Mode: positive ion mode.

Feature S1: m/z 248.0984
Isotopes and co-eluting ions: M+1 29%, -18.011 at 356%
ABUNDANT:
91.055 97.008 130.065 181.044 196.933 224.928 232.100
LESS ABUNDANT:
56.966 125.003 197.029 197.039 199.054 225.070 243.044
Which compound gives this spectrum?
Unknown. Eluted at 389 s. Collision energy 55.

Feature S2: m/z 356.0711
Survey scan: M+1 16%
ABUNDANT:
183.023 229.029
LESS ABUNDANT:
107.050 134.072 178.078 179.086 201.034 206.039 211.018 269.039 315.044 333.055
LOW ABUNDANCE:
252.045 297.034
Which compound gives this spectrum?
By mass alone: 134.072 C7H8N3+, 107.050 C7H7O+. Eluted at 391 s. Collision energy 55.

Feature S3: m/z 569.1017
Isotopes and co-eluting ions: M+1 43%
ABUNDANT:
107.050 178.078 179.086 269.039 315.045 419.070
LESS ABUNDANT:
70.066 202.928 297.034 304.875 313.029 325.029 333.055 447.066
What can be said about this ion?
By mass alone: 107.050 C7H7O+, 70.066 C4H8N+. Eluted at 391 s. Collision energy 55.

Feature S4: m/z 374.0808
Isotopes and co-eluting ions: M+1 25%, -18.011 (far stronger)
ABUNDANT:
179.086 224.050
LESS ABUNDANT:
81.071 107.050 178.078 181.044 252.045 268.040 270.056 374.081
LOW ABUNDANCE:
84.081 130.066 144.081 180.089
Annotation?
Tentative formulas, best first: C17H16N3O5S+ 0.84. The first would be C17H15N3O5S as [M+H]+. Under C17H16N3O5S+: fragment formulas: 270.056 C10H12N3O4S+, 268.040 C10H10N3O4S+, 252.045 C10H10N3O3S+, 224.050 C9H10N3O2S+, 181.044 C8H9N2OS+, 144.081 C10H10N+, 130.066 C9H8N+, 107.050 C7H7O+, 84.081 C5H10N+, 81.071 C6H9+. Eluted at 392 s. Collision energy 55.

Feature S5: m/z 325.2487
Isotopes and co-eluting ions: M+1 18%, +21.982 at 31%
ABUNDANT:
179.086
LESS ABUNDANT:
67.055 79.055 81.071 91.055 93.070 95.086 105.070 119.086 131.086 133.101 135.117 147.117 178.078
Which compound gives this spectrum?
Best ion formula, uncertain: C18H33N2O3+. This spectrum alone may not be enough to confirm it. Estimated probability 0.59. Eluted at 393 s. Collision energy 55.
Assigned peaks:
  147.117 = C11H15+
  135.117 = C10H15+
  133.101 = C10H13+
  131.086 = C10H11+
  119.086 = C9H11+
  105.070 = C8H9+
  95.086 = C7H11+
  93.070 = C7H9+
  91.055 = C7H7+
  81.071 = C6H9+
  79.055 = C6H7+
  67.055 = C5H7+

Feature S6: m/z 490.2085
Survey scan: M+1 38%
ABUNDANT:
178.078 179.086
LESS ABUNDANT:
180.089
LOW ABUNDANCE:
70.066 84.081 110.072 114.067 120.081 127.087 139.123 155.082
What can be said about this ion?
No annotation. Eluted at 395 s. Collision energy 55.

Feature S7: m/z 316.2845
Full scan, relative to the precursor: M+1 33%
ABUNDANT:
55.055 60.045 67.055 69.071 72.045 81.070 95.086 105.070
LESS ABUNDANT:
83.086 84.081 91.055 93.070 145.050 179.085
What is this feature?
Best ion formula, uncertain: C18H38NO3+. Estimated probability 0.83. Eluted at 395 s. Collision energy 55.
Assigned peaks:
  105.070 = C8H9+
  95.086 = C7H11+
  93.070 = C7H9+
  91.055 = C7H7+
  84.081 = C5H10N+
  83.086 = C6H11+
  81.070 = C6H9+
  72.045 = C3H6NO+
  69.071 = C5H9+
  67.055 = C5H7+
  60.045 = C2H6NO+
  55.055 = C4H7+

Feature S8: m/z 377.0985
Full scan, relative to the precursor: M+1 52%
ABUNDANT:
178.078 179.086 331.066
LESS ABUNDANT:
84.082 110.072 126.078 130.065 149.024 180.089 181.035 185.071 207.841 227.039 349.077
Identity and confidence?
By mass alone: 130.065 C9H8N+, 110.072 C5H8N3+, 84.082 C5H10N+. Eluted at 396 s. Collision energy 55.

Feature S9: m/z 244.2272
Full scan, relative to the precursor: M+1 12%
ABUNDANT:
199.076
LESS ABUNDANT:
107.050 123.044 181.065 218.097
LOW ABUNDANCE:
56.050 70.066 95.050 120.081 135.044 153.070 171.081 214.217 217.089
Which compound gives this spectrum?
Ion formula C14H30NO2+; adduct and structure open. Much of the strong signal is not assigned to this ion. Eluted at 397 s. Collision energy 55.

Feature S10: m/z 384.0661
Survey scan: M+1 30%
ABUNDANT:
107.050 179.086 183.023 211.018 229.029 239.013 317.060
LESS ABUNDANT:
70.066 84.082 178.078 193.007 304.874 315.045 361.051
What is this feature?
By mass alone: 107.050 C7H7O+, 84.082 C5H10N+. Tentative formulas, best first: C15H15FN3O6S+ 0.16. Eluted at 397 s. Collision energy 55.

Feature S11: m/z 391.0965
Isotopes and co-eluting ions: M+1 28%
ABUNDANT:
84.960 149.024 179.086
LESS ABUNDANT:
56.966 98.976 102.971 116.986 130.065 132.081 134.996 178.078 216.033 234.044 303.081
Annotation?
No confident match or formula. Eluted at 400 s. Collision energy 55.

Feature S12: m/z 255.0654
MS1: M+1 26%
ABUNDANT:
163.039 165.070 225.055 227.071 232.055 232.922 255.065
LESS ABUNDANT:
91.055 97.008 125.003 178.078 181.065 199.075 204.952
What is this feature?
Ion formula C15H11O4+; adduct and structure open. Eluted at 400 s. Collision energy 55.

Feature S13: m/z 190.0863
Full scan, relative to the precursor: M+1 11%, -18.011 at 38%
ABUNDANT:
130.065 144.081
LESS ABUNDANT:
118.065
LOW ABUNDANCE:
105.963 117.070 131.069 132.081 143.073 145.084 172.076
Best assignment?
C11H12NO2+; most likely C11H11NO2 as [M+H]+. No structure assigned. Class: Indoles and derivatives. Estimated probability 0.89. Eluted at 400 s. Collision energy 55.
Assigned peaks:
  172.076 = C11H10NO+ loss of H2O
  144.081 = C10H10N+ loss of CH2O2
  132.081 = C9H10N+ loss of C2H2O2
  130.065 = C9H8N+ loss of C2H4O2
  118.065 = C8H8N+ loss of C3H4O2
  117.070 = C9H9+ loss of C2H3NO2
Possible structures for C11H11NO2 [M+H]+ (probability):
  2-hydroxy-3-(1H-indol-3-yl)propanal, O=CC(O)Cc1c[nH]c2ccccc12 (0.20)
  2-hydroxy-3-(1H-indol-2-yl)propanal, O=CC(O)Cc1cc2ccccc2[nH]1 (0.05)
  not listed (0.75)

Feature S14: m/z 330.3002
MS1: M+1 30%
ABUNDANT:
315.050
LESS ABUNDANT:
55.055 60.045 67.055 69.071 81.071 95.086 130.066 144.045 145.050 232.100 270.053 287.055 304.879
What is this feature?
Best ion formula, uncertain: C19H40NO3+. A better scan would help confirm this. Much of the strong signal is not assigned to this ion. Eluted at 401 s. Collision energy 55.

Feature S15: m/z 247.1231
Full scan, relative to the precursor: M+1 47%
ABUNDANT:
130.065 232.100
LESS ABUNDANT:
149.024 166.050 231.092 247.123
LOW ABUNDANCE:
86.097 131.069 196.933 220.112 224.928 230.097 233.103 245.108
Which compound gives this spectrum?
Unknown. Eluted at 401 s. Collision energy 55.

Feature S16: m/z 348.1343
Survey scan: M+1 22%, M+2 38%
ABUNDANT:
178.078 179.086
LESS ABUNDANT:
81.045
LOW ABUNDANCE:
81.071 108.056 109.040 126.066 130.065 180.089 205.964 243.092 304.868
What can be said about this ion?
Best ion formula, uncertain: C20H18N3O3+. Estimated probability 0.65. Eluted at 404 s. Collision energy 55.
Assigned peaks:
  179.086 = C14H11+
  178.078 = C14H10+•
  130.065 = C9H8N+
  126.066 = C5H8N3O+
  109.040 = C5H5N2O+
  108.056 = C5H6N3+
  81.071 = C6H9+
  81.045 = C4H5N2+

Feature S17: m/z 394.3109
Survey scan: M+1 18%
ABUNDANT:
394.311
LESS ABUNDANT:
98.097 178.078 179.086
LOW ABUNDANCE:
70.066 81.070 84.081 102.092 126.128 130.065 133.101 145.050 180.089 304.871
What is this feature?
C27H40NO+; most likely C27H39NO as [M+H]+. No structure assigned. Estimated probability 0.78. Eluted at 406 s. Collision energy 55.
Assigned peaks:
  394.311 = C27H40NO+ (precursor)
  179.086 = C14H11+
  178.078 = C14H10+•
  133.101 = C10H13+
  130.065 = C9H8N+
  126.128 = C8H16N+
  102.092 = C5H12NO+
  98.097 = C6H12N+
  84.081 = C5H10N+
  81.070 = C6H9+
  70.066 = C4H8N+

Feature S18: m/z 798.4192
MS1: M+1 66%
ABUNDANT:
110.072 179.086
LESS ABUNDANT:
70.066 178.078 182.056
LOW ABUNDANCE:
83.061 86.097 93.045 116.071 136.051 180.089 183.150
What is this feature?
By mass alone: 116.071 C5H10NO2+, 110.072 C5H8N3+, 86.097 C5H12N+, 70.066 C4H8N+. Eluted at 406 s. Collision energy 55.

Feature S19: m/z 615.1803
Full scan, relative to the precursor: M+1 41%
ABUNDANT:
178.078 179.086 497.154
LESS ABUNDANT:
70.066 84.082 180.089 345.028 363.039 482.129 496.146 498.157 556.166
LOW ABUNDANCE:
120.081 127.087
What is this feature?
By mass alone: 127.087 C6H11N2O+, 120.081 C8H10N+, 84.082 C5H10N+, 70.066 C4H8N+. Eluted at 406 s. Collision energy 55.

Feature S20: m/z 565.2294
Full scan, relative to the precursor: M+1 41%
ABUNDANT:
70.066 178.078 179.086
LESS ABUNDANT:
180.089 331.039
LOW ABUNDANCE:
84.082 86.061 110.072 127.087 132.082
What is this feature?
C29H33N4O8+; most likely C29H32N4O8 as [M+H]+. No structure assigned. Estimated probability 0.78. Eluted at 407 s. Collision energy 55.
Assigned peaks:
  179.086 = C14H11+
  178.078 = C14H10+•
  127.087 = C6H11N2O+
  110.072 = C5H8N3+
  86.061 = C4H8NO+
  70.066 = C4H8N+
Possible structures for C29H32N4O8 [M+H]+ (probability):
  C=CCOC(=O)N=C(NCCCC(NC(=O)OCC1c2ccccc2-c2ccccc21)C(=O)O)NC(=O)OCC=C (0.30)
  O=C(O)CNC(=O)C1CC(O)CN1C(=O)C1CCCN1C(=O)CNC(=O)OCC1c2ccccc2-c2ccccc21 (in silico) (0.09)
  not listed (0.61)

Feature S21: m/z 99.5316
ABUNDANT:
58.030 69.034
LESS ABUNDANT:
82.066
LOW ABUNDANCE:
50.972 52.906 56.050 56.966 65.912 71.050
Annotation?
Unassigned. The spectrum may be mixed. Eluted at 408 s. Collision energy 55.

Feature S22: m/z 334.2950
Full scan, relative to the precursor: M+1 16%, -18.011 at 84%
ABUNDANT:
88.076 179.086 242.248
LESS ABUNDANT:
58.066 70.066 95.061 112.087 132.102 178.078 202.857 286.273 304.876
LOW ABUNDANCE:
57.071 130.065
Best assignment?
Ion formula C18H40NO4+; adduct and structure open. Eluted at 408 s. Collision energy 55.

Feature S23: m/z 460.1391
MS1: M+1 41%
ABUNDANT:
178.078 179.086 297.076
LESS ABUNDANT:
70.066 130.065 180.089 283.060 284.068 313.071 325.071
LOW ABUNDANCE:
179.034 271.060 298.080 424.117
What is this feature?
Best ion formula, uncertain: C26H22NO7+. Estimated probability 0.51. Eluted at 409 s. Collision energy 55.
Assigned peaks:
  283.060 = C16H11O5+
  179.086 = C14H11+
  179.034 = C9H7O4+
  178.078 = C14H10+•
  130.065 = C9H8N+
  70.066 = C4H8N+

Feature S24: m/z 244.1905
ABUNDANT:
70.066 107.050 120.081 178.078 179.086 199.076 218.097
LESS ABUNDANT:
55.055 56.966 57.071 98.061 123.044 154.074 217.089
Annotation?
By mass alone: 98.061 C5H8NO+, 70.066 C4H8N+. The spectrum may be mixed. Eluted at 410 s. Collision energy 55.

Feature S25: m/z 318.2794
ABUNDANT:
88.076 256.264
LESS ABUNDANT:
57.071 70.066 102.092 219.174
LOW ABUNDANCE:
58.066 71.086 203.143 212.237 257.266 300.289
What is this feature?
Ion formula C21H36NO+; adduct and structure open. Estimated probability 0.94. The spectrum may be mixed. Eluted at 410 s. Collision energy 55.
Assigned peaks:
  212.237 = C14H30N+
  203.143 = C14H19O+
  102.092 = C5H12NO+
  88.076 = C4H10NO+
  71.086 = C5H11+
  70.066 = C4H8N+
  58.066 = C3H8N+
  57.071 = C4H9+

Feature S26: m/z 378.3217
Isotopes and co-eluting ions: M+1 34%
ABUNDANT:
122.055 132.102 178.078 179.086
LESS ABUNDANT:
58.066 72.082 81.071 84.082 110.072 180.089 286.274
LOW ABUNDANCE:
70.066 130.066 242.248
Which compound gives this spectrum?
By mass alone: 132.102 C6H14NO2+, 130.066 C9H8N+, 110.072 C5H8N3+, 84.082 C5H10N+, 81.071 C6H9+, 72.082 C4H10N+. Eluted at 412 s. Collision energy 55.

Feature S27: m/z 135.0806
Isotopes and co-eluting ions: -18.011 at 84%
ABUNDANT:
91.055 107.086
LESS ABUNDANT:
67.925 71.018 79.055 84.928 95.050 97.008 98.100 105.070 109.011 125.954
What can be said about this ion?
Best ion formula, uncertain: C9H11O+. This spectrum alone may not be enough to confirm it. Estimated probability 0.84. Eluted at 413 s. Collision energy 55.
Assigned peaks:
  107.086 = C8H11+ loss of CO
  105.070 = C8H9+ loss of CH2O
  95.050 = C6H7O+ loss of C3H4
  91.055 = C7H7+ loss of C2H4O
  79.055 = C6H7+ loss of C3H4O
Possible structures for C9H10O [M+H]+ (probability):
  3,4-Dimethylbenzaldehyde, Cc1ccc(C=O)cc1C (0.07)
  2,4-Dimethylbenzaldehyde, Cc1ccc(C=O)c(C)c1 (0.07)
  not listed (0.86)

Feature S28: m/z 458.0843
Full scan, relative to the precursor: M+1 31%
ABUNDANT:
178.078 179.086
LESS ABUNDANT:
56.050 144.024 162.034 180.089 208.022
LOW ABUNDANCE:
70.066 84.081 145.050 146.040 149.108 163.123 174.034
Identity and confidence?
By mass alone: 149.108 C9H13N2+. Tentative formulas, best first: C21H20N3O5S2+ 0.37. Eluted at 415 s. Collision energy 55.

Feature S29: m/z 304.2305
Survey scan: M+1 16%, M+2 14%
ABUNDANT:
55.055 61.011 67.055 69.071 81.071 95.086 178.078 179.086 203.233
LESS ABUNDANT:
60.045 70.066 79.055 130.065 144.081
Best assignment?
By mass alone: 95.086 C7H11+, 81.071 C6H9+, 79.055 C6H7+, 70.066 C4H8N+, 69.071 C5H9+, 67.055 C5H7+. Eluted at 415 s. Collision energy 55.

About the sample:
Sample origin: Bacteroides fragilis
Instrument: Thermo Q-Exactive HF
Preparation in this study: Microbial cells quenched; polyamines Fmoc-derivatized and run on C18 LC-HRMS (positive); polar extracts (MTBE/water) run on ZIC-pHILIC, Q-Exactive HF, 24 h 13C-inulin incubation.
Method: Fmoc-derivatization-LC-HRMS
Time: 24 h
Strain: ATCC 25285
Treatment: 13C-labelled inulin tracer
Material: microbial cells
Title: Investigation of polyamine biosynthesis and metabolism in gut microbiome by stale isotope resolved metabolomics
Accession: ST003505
